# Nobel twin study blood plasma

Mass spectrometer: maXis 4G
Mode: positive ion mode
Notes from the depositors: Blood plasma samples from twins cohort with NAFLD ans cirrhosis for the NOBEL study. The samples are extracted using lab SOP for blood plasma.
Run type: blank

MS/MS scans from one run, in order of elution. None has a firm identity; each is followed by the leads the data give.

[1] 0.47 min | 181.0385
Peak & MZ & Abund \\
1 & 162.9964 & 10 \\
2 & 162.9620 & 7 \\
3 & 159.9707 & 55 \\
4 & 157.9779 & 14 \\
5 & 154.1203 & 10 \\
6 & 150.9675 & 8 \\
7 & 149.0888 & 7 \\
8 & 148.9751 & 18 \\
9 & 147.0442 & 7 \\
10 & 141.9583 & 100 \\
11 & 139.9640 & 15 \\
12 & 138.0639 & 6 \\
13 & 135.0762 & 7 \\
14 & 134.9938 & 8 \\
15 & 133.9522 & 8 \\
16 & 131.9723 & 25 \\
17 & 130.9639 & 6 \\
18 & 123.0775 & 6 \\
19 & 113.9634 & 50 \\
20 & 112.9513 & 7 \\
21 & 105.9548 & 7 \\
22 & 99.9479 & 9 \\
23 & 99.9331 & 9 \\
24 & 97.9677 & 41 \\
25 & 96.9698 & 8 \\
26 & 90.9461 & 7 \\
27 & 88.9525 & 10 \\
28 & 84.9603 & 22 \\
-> Likely inorganic or metal-containing ion.

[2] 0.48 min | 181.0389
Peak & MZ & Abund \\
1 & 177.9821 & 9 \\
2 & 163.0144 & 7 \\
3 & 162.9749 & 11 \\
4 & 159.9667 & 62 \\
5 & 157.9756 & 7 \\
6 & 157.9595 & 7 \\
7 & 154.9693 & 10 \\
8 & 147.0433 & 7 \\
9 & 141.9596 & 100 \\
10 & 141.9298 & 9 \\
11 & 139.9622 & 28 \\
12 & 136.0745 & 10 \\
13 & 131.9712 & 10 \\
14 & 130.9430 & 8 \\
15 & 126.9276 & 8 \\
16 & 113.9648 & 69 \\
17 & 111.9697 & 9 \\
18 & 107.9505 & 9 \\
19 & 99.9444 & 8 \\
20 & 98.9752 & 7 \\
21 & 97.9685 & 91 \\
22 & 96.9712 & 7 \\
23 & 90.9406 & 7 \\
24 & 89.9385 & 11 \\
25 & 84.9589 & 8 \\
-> Likely inorganic or metal-containing ion.

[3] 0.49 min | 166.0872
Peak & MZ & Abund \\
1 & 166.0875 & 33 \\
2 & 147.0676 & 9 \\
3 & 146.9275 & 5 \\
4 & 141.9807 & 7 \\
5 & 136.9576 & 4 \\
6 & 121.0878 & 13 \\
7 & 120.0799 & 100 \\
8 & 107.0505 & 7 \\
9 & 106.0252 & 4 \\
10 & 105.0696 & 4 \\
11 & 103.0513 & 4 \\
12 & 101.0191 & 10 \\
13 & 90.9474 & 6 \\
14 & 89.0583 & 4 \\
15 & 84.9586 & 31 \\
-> Tentatively Phenylalanine, NC(Cc1ccccc1)C(=O)O (C9H11NO2, [M+H]+). This scan alone may not settle the call.
Fragment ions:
m/z 120.0799 C8H10N+ (CH2O2 lost)
m/z 121.0878 C8H11N+•
m/z 166.0875 C9H12NO2+ (precursor)
Candidates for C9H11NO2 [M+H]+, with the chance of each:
Phenylalanine, NC(Cc1ccccc1)C(=O)O (0.53)
something else (0.47)

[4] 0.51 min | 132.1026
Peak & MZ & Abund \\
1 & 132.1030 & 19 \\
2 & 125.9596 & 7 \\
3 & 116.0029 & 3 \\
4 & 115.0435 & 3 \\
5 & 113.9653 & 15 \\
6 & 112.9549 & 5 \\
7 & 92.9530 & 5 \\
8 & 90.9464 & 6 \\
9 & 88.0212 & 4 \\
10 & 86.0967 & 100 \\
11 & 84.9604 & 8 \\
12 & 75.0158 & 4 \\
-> C6H14NO2+; most likely C6H13NO2 as [M+H]+. No structure assigned. Likely class: Carboxylic acids and derivatives. This scan alone may not settle the call.
Fragment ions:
m/z 86.0967 C5H12N+ (CH2O2 lost)
m/z 132.1030 C6H14NO2+ (precursor)
Candidates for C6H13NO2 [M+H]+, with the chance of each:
Leucine, CC(C)CC(N)C(=O)O (0.44)
Isoleucine, CCC(C)C(N)C(=O)O (0.06)
something else (0.50)

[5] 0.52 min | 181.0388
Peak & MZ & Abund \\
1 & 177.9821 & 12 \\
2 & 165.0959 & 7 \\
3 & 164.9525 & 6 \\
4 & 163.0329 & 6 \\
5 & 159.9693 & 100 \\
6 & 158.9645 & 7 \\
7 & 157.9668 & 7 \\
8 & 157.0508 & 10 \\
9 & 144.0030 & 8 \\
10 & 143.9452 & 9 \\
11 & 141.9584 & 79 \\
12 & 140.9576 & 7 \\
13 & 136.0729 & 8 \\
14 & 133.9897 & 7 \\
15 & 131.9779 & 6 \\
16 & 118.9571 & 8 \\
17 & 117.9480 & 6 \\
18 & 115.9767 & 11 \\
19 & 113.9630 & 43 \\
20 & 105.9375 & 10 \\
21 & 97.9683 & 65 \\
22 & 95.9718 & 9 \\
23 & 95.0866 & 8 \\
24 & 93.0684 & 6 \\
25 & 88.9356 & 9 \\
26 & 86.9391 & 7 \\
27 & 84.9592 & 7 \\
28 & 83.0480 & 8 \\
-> Likely inorganic or metal-containing ion.

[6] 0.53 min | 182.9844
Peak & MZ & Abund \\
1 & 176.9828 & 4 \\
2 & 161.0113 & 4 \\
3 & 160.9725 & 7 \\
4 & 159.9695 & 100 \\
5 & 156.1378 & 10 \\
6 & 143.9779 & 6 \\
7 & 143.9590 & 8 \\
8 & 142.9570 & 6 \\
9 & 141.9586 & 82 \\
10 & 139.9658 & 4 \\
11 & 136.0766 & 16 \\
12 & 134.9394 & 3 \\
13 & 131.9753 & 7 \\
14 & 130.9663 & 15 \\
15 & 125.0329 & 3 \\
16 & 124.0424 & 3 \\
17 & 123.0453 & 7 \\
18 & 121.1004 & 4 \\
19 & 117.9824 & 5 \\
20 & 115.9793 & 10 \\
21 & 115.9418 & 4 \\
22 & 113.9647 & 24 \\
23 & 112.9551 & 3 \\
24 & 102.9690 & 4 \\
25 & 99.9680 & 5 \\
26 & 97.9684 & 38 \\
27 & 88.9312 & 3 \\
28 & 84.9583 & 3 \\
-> Likely inorganic or metal-containing ion.

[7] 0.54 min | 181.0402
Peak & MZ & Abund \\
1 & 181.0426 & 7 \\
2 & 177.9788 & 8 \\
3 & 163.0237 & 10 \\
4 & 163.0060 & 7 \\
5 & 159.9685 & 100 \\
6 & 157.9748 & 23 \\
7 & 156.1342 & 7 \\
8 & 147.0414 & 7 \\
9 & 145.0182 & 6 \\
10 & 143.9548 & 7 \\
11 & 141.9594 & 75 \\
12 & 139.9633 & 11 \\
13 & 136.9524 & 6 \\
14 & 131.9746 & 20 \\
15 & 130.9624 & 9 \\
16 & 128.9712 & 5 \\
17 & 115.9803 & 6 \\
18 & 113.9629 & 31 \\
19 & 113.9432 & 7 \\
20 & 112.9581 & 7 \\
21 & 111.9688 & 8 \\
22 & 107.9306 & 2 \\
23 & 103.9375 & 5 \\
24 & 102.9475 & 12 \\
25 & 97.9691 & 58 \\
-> Likely inorganic or metal-containing ion.

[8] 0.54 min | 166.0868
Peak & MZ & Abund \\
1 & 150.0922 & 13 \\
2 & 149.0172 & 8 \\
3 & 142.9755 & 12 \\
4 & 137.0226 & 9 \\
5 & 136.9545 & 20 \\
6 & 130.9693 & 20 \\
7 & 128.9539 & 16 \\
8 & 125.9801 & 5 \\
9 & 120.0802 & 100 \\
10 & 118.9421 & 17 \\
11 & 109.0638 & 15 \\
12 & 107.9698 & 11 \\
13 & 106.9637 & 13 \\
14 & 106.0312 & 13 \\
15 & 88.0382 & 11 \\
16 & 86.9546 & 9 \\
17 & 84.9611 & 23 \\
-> C9H12NO2+; most likely C9H11NO2 as [M+H]+. No structure assigned.

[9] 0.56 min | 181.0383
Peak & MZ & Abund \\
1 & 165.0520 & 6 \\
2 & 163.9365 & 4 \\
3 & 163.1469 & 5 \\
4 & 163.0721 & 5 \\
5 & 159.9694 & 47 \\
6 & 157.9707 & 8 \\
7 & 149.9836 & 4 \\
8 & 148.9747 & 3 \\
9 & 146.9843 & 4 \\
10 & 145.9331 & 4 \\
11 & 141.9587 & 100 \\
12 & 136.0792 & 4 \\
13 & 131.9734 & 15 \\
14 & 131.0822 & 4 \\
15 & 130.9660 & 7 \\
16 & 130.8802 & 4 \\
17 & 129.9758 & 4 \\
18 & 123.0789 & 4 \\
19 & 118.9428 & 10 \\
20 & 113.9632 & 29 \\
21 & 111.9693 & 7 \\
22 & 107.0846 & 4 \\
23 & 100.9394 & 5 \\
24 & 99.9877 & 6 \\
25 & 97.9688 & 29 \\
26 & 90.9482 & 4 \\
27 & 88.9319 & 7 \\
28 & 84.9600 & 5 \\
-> Likely inorganic or metal-containing ion.

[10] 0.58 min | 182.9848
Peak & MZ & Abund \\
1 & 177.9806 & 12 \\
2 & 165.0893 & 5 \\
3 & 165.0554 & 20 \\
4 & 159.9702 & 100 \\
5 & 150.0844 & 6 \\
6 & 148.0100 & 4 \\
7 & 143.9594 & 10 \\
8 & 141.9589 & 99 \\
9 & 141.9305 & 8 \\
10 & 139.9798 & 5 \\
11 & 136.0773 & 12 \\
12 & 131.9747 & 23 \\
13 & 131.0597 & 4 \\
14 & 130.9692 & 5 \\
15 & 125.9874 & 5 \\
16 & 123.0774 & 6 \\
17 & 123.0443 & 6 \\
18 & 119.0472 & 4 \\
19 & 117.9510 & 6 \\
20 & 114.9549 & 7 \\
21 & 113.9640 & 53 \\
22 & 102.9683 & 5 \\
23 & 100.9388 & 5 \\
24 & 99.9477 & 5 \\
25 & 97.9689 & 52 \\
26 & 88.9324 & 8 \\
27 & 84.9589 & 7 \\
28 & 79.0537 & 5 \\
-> Likely inorganic or metal-containing ion.

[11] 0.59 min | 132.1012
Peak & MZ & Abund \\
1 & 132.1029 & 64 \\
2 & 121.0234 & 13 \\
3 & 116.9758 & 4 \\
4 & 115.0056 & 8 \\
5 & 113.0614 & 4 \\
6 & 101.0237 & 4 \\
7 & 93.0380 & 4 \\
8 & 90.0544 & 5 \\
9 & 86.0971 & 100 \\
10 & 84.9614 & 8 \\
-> Tentatively Leucine, CC(C)CC(N)C(=O)O or a related isomer (C6H13NO2, [M+H]+). Likely class: Carboxylic acids and derivatives.
Fragment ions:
m/z 86.0971 C5H12N+ (CH2O2 lost)
m/z 90.0544 C3H8NO2+ (C3H6 lost)
m/z 132.1029 C6H14NO2+ (precursor)
Candidates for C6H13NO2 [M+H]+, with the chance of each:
Leucine, CC(C)CC(N)C(=O)O (0.60)
Isoleucine, CCC(C)C(N)C(=O)O (0.06)
something else (0.34)

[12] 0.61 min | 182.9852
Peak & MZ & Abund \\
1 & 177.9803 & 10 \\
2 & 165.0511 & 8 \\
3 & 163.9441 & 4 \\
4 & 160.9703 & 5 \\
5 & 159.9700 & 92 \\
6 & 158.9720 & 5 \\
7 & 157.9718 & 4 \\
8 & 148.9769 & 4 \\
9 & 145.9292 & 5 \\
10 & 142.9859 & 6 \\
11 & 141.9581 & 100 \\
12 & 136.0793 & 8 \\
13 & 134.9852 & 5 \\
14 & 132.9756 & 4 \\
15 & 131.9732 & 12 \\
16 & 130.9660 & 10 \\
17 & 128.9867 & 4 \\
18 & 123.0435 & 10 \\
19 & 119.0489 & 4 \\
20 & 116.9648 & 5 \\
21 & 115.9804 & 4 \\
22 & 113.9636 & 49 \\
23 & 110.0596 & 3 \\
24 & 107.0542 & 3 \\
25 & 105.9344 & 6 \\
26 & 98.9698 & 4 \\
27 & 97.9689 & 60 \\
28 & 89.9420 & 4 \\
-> Likely inorganic or metal-containing ion.

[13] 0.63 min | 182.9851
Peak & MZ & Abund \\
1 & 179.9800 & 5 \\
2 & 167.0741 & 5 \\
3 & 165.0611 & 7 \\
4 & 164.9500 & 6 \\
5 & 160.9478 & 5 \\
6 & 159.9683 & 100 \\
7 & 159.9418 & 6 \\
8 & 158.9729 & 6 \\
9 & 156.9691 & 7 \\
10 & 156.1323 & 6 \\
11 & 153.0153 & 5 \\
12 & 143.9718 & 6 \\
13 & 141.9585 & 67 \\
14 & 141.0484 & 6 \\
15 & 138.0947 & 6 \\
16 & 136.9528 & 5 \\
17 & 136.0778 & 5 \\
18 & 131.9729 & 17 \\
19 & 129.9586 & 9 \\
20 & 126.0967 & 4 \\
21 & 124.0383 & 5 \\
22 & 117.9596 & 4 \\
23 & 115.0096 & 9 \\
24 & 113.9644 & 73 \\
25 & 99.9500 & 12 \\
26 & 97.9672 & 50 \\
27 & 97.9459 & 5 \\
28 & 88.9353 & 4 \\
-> Likely inorganic or metal-containing ion.

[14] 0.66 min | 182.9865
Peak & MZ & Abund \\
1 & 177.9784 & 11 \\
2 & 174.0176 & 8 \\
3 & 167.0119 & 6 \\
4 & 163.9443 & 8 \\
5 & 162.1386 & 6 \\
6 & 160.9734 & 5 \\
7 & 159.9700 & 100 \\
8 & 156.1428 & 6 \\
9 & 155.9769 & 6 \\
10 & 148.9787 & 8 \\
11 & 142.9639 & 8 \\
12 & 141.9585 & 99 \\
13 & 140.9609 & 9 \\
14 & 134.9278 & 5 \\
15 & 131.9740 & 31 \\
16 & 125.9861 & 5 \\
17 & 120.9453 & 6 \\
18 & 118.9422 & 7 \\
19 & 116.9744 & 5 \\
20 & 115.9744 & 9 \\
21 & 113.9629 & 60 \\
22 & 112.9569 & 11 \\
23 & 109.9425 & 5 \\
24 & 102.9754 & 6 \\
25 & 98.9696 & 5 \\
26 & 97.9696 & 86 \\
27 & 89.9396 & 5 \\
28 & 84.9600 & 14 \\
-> Likely inorganic or metal-containing ion.

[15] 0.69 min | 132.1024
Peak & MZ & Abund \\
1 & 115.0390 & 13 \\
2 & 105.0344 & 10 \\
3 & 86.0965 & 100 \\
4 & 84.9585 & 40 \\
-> C6H14NO2+; most likely C6H13NO2 as [M+H]+. No structure assigned. Likely class: Carboxylic acids and derivatives.
Fragment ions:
m/z 86.0965 C5H12N+ (CH2O2 lost)
Candidates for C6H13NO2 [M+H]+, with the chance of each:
Isoleucine, CCC(C)C(N)C(=O)O (0.30)
Leucine, CC(C)CC(N)C(=O)O (0.04)
something else (0.66)

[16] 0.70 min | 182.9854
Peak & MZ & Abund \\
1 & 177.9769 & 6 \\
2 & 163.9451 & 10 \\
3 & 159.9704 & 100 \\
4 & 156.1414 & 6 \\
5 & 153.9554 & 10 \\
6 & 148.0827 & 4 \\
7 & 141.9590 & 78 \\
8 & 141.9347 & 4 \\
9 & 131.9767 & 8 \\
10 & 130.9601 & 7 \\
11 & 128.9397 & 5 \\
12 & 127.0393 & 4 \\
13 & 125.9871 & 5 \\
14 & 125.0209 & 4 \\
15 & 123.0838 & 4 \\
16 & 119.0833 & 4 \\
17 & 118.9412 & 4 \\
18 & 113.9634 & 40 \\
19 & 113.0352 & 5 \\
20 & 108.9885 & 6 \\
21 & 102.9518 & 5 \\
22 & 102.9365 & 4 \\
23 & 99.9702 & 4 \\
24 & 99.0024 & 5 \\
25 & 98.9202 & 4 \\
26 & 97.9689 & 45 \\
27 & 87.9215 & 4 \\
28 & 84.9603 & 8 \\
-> Likely inorganic or metal-containing ion.

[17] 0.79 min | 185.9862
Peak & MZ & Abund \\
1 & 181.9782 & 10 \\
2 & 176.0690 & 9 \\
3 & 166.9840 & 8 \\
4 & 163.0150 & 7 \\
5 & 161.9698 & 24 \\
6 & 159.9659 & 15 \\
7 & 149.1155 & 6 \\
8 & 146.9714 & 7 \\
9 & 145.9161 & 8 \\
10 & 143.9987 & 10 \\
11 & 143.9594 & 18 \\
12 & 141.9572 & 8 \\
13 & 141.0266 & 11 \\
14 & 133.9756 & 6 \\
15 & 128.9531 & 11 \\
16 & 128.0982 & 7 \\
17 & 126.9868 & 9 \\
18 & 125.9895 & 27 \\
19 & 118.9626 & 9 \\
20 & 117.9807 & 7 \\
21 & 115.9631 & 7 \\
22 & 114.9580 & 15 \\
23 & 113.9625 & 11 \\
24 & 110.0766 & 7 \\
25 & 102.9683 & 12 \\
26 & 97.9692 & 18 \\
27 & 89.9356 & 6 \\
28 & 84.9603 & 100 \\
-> Likely inorganic or metal-containing ion.

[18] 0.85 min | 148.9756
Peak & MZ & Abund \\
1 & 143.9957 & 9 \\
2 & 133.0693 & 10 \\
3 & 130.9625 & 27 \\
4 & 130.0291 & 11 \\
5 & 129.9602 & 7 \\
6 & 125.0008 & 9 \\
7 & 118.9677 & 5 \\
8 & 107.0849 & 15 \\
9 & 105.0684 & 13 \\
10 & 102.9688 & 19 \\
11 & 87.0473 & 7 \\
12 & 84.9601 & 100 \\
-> Reads as iron adduct ion (FeC2H7NO3+).

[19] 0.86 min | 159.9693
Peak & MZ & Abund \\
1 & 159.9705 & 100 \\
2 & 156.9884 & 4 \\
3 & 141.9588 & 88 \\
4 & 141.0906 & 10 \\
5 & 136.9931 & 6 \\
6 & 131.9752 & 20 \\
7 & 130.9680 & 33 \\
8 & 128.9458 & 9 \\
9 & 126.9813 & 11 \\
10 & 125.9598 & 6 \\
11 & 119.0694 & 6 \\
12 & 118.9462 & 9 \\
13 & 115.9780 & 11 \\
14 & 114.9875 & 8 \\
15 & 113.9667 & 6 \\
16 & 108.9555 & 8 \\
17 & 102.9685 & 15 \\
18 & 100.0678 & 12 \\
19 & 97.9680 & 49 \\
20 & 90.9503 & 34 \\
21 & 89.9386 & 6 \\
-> Likely inorganic or metal-containing ion.
